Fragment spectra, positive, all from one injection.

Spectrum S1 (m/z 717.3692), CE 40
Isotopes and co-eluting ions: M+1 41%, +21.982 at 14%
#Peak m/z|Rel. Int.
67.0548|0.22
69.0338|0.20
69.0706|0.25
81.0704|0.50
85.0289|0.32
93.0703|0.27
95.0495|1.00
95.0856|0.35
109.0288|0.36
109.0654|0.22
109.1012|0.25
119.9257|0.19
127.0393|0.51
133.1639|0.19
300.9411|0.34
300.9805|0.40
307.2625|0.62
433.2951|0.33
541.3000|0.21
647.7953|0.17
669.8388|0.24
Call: Fragments with one fitting formula: 127.0393 C6H7O3+, 109.1012 C8H13+, 109.0654 C7H9O+, 109.0288 C6H5O2+, 95.0856 C7H11+, 95.0495 C6H7O+, 93.0703 C7H9+, 85.0289 C4H5O2+, 81.0704 C6H9+, 69.0706 C5H9+, 69.0338 C4H5O+, 67.0548 C5H7+. No formula scored well. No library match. Observed at 358 s.

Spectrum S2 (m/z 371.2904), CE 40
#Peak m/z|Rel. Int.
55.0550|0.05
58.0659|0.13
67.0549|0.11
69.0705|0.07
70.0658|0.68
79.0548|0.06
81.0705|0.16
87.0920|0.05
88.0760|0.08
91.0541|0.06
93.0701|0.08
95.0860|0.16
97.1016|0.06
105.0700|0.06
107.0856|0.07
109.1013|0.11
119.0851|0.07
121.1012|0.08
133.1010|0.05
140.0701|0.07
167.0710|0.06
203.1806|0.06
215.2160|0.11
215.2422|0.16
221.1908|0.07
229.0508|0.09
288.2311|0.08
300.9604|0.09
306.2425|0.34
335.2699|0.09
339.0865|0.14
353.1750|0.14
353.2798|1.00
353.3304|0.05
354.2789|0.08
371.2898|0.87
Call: Ion formula probably C20H39N2O4+. The spectrum may be mixed. Observed at 364 s.
Assigned peaks: m/z 371.2898 precursor; m/z 353.2798 C20H37N2O3+ (loss of H2O); m/z 335.2699 C20H35N2O2+ (loss of 2 H2O); m/z 221.1908 C15H25O+; m/z 203.1806 C15H23+; m/z 167.0710 C9H11O3+; m/z 140.0701 C7H10NO2+; m/z 133.1010 C10H13+; m/z 121.1012 C9H13+; m/z 119.0851 C9H11+; m/z 109.1013 C8H13+; m/z 107.0856 C8H11+; m/z 105.0700 C8H9+; m/z 97.1016 C7H13+; m/z 95.0860 C7H11+; m/z 93.0701 C7H9+; m/z 91.0541 C7H7+; m/z 88.0760 C4H10NO+; m/z 87.0920 C4H11N2+; m/z 81.0705 C6H9+; m/z 79.0548 C6H7+; m/z 70.0658 C4H8N+; m/z 69.0705 C5H9+; m/z 67.0549 C5H7+; m/z 58.0659 C3H8N+; m/z 55.0550 C4H7+

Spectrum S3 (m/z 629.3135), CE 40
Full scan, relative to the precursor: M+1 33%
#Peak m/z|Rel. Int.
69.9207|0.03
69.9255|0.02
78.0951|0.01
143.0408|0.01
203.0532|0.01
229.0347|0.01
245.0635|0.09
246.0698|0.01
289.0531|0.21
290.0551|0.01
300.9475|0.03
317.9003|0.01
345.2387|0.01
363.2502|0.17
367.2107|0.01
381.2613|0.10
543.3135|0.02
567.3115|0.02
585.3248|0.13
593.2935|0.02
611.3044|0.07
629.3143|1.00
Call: Likely formula C29H50O13 ([M+Na]+, ion C29H50NaO13+). Observed at 358 s.
Assigned peaks: m/z 629.3143 precursor; m/z 611.3044 C29H48NaO12+ (loss of H2O); m/z 585.3248 C28H50NaO11+ (loss of CO2); m/z 381.2613 C20H38NaO5+; m/z 289.0531 C9H14NaO9+; m/z 245.0635 C8H14NaO7+; m/z 229.0347 C9H9O7+; m/z 203.0532 C6H12NaO6+

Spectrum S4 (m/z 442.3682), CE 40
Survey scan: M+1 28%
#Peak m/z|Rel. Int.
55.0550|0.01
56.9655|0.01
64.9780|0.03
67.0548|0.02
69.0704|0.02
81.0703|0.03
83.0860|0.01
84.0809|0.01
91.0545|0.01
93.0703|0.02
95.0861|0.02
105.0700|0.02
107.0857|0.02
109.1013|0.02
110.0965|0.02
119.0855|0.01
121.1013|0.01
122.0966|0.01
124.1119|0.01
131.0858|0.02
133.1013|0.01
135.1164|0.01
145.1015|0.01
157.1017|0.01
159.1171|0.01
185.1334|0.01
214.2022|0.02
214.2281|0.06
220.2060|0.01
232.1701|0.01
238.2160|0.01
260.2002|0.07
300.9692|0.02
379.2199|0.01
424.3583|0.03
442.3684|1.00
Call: Composition C29H48NO2+; not identified further. Observed at 364 s.
Assigned peaks: m/z 442.3684 precursor; m/z 424.3583 C29H46NO+ (loss of H2O); m/z 232.1701 C15H22NO+; m/z 220.2060 C15H26N+; m/z 185.1334 C14H17+; m/z 159.1171 C12H15+; m/z 157.1017 C12H13+; m/z 145.1015 C11H13+; m/z 135.1164 C10H15+; m/z 133.1013 C10H13+; m/z 131.0858 C10H11+; m/z 124.1119 C8H14N+; m/z 122.0966 C8H12N+; m/z 121.1013 C9H13+; m/z 119.0855 C9H11+; m/z 110.0965 C7H12N+; m/z 109.1013 C8H13+; m/z 107.0857 C8H11+; m/z 105.0700 C8H9+; m/z 95.0861 C7H11+; m/z 93.0703 C7H9+; m/z 91.0545 C7H7+; m/z 84.0809 C5H10N+; m/z 83.0860 C6H11+; m/z 81.0703 C6H9+; m/z 69.0704 C5H9+; m/z 67.0548 C5H7+; m/z 55.0550 C4H7+

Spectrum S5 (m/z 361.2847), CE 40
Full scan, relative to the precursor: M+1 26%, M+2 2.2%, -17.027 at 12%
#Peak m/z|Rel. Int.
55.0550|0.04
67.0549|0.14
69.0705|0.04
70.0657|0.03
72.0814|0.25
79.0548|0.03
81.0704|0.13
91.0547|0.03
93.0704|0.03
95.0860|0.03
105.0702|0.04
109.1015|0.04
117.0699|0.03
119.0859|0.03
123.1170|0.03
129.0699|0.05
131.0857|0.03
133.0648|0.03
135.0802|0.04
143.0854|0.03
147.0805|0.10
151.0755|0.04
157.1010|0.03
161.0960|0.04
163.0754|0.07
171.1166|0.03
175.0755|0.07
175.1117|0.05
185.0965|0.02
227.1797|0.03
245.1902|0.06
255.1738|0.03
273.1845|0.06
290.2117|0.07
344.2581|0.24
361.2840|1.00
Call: Ion formula probably C22H37N2O2+. Observed at 393 s.
Assigned peaks: m/z 361.2840 precursor; m/z 290.2117 C18H28NO2+ (loss of C4H9N); m/z 245.1902 C17H25O+; m/z 227.1797 C17H23+; m/z 185.0965 C13H13O+; m/z 175.1117 C12H15O+; m/z 175.0755 C11H11O2+; m/z 171.1166 C13H15+; m/z 163.0754 C10H11O2+; m/z 161.0960 C11H13O+; m/z 157.1010 C12H13+; m/z 151.0755 C9H11O2+; m/z 147.0805 C10H11O+; m/z 143.0854 C11H11+; m/z 135.0802 C9H11O+; m/z 133.0648 C9H9O+; m/z 131.0857 C10H11+; m/z 129.0699 C10H9+; m/z 123.1170 C9H15+; m/z 119.0859 C9H11+; m/z 117.0699 C9H9+; m/z 109.1015 C8H13+; m/z 105.0702 C8H9+; m/z 95.0860 C7H11+; m/z 93.0704 C7H9+; m/z 91.0547 C7H7+; m/z 81.0704 C6H9+; m/z 79.0548 C6H7+; m/z 72.0814 C4H10N+; m/z 70.0657 C4H8N+; m/z 69.0705 C5H9+; m/z 67.0549 C5H7+; m/z 55.0550 C4H7+

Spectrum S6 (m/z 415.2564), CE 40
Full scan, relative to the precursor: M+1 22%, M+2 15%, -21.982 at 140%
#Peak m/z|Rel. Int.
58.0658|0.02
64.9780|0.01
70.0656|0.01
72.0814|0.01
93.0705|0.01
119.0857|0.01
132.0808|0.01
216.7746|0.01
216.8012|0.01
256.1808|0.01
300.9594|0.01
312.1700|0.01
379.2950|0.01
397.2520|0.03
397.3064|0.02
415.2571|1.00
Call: Composition C22H36N2NaO4+; not identified further. This ion alone may not settle the call. Observed at 377 s.

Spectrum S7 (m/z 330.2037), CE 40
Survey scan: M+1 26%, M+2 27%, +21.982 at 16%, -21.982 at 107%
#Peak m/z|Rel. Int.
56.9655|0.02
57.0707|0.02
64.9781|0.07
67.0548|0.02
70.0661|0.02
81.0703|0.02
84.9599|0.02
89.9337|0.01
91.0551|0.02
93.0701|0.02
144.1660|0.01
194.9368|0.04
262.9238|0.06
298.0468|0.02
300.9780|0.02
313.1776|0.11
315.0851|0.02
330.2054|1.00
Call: Ion formula probably C18H29NNaO3+. This ion alone may not settle the call. Observed at 428 s.

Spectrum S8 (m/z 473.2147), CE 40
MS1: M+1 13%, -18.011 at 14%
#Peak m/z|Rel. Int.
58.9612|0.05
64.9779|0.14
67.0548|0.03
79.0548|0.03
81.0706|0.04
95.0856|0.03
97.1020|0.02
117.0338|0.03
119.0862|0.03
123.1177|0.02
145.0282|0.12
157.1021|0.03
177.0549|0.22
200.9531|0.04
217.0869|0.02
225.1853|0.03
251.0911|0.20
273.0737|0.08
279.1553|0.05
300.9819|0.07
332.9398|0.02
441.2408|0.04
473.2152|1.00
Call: Fragments with one fitting formula: 157.1021 C12H13+, 123.1177 C9H15+, 119.0862 C9H11+, 97.1020 C7H13+, 95.0856 C7H11+, 81.0706 C6H9+, 79.0548 C6H7+, 67.0548 C5H7+. No formula scored well. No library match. Observed at 375 s.

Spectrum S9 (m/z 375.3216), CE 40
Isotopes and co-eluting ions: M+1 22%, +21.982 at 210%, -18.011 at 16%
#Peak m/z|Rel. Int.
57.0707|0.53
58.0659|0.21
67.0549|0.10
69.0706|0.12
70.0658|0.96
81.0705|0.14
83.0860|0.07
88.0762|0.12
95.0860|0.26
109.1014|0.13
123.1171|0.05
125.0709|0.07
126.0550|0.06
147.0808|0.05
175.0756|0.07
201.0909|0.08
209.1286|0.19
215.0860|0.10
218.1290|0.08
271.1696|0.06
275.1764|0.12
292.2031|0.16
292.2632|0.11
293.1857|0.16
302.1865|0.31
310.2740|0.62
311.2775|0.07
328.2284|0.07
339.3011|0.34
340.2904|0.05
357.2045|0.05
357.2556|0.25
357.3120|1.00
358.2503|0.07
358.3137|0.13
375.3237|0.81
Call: Ion formula probably C20H43N2O4+. Observed at 392 s.
Assigned peaks: m/z 375.3237 precursor; m/z 357.3120 C20H41N2O3+ (loss of H2O); m/z 339.3011 C20H39N2O2+ (loss of 2 H2O); m/z 310.2740 C19H36NO2+ (loss of CH7NO2); m/z 147.0808 C10H11O+; m/z 126.0550 C6H8NO2+; m/z 125.0709 C6H9N2O+; m/z 123.1171 C9H15+; m/z 109.1014 C8H13+; m/z 95.0860 C7H11+; m/z 88.0762 C4H10NO+; m/z 83.0860 C6H11+; m/z 81.0705 C6H9+; m/z 70.0658 C4H8N+; m/z 69.0706 C5H9+; m/z 67.0549 C5H7+; m/z 58.0659 C3H8N+; m/z 57.0707 C4H9+

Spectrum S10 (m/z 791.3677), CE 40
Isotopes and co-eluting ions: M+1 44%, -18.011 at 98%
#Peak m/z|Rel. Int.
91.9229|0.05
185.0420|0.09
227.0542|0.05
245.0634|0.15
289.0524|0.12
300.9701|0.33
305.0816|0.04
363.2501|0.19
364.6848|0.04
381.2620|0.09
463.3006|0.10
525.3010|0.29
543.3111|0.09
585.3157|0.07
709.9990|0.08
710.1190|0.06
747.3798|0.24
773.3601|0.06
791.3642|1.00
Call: Precursor loses H2O to 773.3601, CO2 to 747.3798. No formula scored well. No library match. Observed at 354 s.

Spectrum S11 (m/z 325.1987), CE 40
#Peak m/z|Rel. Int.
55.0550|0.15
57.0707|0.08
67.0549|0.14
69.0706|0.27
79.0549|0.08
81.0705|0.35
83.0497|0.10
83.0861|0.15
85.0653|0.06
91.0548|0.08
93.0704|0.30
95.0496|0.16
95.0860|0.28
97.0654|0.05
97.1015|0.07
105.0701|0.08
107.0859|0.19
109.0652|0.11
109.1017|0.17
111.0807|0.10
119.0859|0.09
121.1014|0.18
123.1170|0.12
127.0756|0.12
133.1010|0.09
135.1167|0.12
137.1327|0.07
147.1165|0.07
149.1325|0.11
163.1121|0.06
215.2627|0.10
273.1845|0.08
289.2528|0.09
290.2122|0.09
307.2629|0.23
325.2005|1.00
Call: Fragments with one fitting formula: 149.1325 C11H17+, 137.1327 C10H17+, 135.1167 C10H15+, 133.1010 C10H13+, 127.0756 C7H11O2+, 123.1170 C9H15+, 121.1014 C9H13+, 119.0859 C9H11+, 111.0807 C7H11O+, 109.1017 C8H13+, 109.0652 C7H9O+, 107.0859 C8H11+, 105.0701 C8H9+, 97.1015 C7H13+, 97.0654 C6H9O+, 95.0860 C7H11+, 95.0496 C6H7O+, 93.0704 C7H9+, 91.0548 C7H7+, 85.0653 C5H9O+, 83.0861 C6H11+, 83.0497 C5H7O+, 81.0705 C6H9+, 79.0549 C6H7+, 69.0706 C5H9+, 67.0549 C5H7+. Possible markers: 91.0548 (benzyl or tropylium). No formula scored well. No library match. The spectrum may be mixed. Observed at 361 s.

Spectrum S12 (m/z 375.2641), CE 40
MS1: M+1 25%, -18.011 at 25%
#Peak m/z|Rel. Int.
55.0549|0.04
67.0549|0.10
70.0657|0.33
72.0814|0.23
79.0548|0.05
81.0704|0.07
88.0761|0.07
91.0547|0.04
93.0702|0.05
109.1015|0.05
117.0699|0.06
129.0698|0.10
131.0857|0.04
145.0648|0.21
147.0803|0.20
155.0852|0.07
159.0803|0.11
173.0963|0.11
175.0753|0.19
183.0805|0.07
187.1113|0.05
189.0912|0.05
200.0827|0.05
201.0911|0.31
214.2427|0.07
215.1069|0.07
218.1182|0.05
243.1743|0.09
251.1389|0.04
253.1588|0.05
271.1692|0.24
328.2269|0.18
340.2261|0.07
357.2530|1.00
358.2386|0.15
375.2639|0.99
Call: Composition C22H35N2O3+; not identified further. Observed at 355 s.
Assigned peaks: m/z 375.2639 precursor; m/z 358.2386 C22H32NO3+ (loss of NH3); m/z 271.1692 C18H23O2+; m/z 251.1389 C13H19N2O3+; m/z 243.1743 C17H23O+; m/z 218.1182 C13H16NO2+; m/z 215.1069 C14H15O2+; m/z 201.0911 C13H13O2+; m/z 189.0912 C12H13O2+; m/z 187.1113 C13H15O+; m/z 183.0805 C13H11O+; m/z 175.0753 C11H11O2+; m/z 173.0963 C12H13O+; m/z 159.0803 C11H11O+; m/z 155.0852 C12H11+; m/z 147.0803 C10H11O+; m/z 145.0648 C10H9O+; m/z 131.0857 C10H11+; m/z 129.0698 C10H9+; m/z 117.0699 C9H9+; m/z 109.1015 C8H13+; m/z 93.0702 C7H9+; m/z 91.0547 C7H7+; m/z 88.0761 C4H10NO+; m/z 81.0704 C6H9+; m/z 79.0548 C6H7+; m/z 72.0814 C4H10N+; m/z 70.0657 C4H8N+; m/z 67.0549 C5H7+; m/z 55.0549 C4H7+

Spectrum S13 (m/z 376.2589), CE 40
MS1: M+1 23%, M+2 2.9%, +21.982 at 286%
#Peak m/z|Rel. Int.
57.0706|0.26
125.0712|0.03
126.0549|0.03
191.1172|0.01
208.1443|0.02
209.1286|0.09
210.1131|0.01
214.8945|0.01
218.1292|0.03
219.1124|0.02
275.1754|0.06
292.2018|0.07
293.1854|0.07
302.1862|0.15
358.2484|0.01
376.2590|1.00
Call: [M+H]+ of C21H33N3O3, probably CC(C)(C)C(=O)Nc1cc(NC(=O)C(C)(C)C)cc(NC(=O)C(C)(C)C)c1. Observed at 383 s.
Assigned peaks: m/z 376.2590 precursor; m/z 302.1862 C17H24N3O2+ (loss of C4H10O); m/z 292.2018 C16H26N3O2+ from *Nc1cc(NC(=O)C(C)(C)C)cc(NC(=O)C(C)(C)C)c1; m/z 275.1754 C16H23N2O2+ from *c1cc(NC(=O)C(C)(C)C)cc(NC(=O)C(C)(C)C)c1; m/z 218.1292 C12H16N3O+; m/z 209.1286 C11H17N2O2+; m/z 208.1443 C11H18N3O+; m/z 126.0549 C6H8NO2+; m/z 125.0712 C6H9N2O+; m/z 57.0706 C4H9+ from *C(C)(C)C
Ranked candidates for C21H33N3O3 [M+H]+: CC(C)(C)C(=O)Nc1cc(NC(=O)C(C)(C)C)cc(NC(=O)C(C)(C)C)c1 75%; none of these 25%

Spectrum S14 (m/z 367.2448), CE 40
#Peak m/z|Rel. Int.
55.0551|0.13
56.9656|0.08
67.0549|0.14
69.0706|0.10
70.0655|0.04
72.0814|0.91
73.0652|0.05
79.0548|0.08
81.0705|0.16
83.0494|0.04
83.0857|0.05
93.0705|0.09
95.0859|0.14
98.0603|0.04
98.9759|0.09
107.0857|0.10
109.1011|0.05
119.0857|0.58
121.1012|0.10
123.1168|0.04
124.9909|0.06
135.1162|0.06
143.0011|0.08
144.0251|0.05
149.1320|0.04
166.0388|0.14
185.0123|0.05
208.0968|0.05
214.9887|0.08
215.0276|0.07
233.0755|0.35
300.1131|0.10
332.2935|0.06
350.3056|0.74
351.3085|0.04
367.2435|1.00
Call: Fragments with one fitting formula: 121.1012 C9H13+, 119.0857 C9H11+, 109.1011 C8H13+, 107.0857 C8H11+, 95.0859 C7H11+, 93.0705 C7H9+, 83.0857 C6H11+, 81.0705 C6H9+, 79.0548 C6H7+, 73.0652 C4H9O+, 72.0814 C4H10N+, 69.0706 C5H9+, 67.0549 C5H7+. No formula scored well. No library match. The spectrum may be mixed. Observed at 402 s.

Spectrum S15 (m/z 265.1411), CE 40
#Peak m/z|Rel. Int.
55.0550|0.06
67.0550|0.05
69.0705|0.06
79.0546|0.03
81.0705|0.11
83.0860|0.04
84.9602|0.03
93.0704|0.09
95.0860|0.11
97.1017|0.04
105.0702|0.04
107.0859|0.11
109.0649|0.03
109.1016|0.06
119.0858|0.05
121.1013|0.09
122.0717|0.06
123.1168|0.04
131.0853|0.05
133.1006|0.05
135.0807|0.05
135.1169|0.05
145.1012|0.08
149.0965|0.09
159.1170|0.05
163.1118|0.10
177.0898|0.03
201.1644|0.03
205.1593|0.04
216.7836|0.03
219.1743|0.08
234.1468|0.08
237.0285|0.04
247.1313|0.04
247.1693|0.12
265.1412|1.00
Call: Likely formula C13H22O4 ([M+Na]+, ion C13H22NaO4+). This scan alone may not settle the call. The spectrum may be mixed. Observed at 360 s.
Assigned peaks: m/z 265.1412 precursor; m/z 247.1313 C13H20NaO3+ (loss of H2O); m/z 177.0898 C9H14NaO2+ (loss of C4H8O2); m/z 163.1118 C11H15O+; m/z 159.1170 C12H15+; m/z 149.0965 C10H13O+; m/z 145.1012 C11H13+; m/z 135.1169 C10H15+; m/z 135.0807 C9H11O+; m/z 133.1006 C10H13+; m/z 131.0853 C10H11+; m/z 123.1168 C9H15+; m/z 121.1013 C9H13+; m/z 119.0858 C9H11+; m/z 109.1016 C8H13+; m/z 109.0649 C7H9O+; m/z 107.0859 C8H11+; m/z 105.0702 C8H9+; m/z 97.1017 C7H13+; m/z 95.0860 C7H11+; m/z 93.0704 C7H9+; m/z 83.0860 C6H11+; m/z 81.0705 C6H9+; m/z 79.0546 C6H7+; m/z 69.0705 C5H9+; m/z 67.0550 C5H7+; m/z 55.0550 C4H7+

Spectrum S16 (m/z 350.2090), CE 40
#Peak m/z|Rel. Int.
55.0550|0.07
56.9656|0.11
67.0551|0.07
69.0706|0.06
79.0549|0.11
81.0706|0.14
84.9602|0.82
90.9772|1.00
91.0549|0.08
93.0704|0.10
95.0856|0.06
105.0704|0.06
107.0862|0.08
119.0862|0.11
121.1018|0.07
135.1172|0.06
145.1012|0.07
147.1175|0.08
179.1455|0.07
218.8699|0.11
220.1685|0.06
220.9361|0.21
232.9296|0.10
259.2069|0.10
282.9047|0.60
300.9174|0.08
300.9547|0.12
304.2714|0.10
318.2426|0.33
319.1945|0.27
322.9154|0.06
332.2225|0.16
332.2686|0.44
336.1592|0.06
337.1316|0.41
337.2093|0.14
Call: Fragments with one fitting formula: 147.1175 C11H15+, 145.1012 C11H13+, 135.1172 C10H15+, 121.1018 C9H13+, 119.0862 C9H11+, 107.0862 C8H11+, 105.0704 C8H9+, 95.0856 C7H11+, 93.0704 C7H9+, 91.0549 C7H7+, 81.0706 C6H9+, 79.0549 C6H7+, 69.0706 C5H9+, 55.0550 C4H7+. No formula scored well. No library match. The spectrum may be mixed. Observed at 437 s.

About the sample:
Organism or sample type: Triticum aestivum
Instrument: Thermo Q Exactive HF-X Orbitrap
Extract: 80% methanol
Method: positive polarity, C18
Strain: Zhoumai 22
Material: grain
This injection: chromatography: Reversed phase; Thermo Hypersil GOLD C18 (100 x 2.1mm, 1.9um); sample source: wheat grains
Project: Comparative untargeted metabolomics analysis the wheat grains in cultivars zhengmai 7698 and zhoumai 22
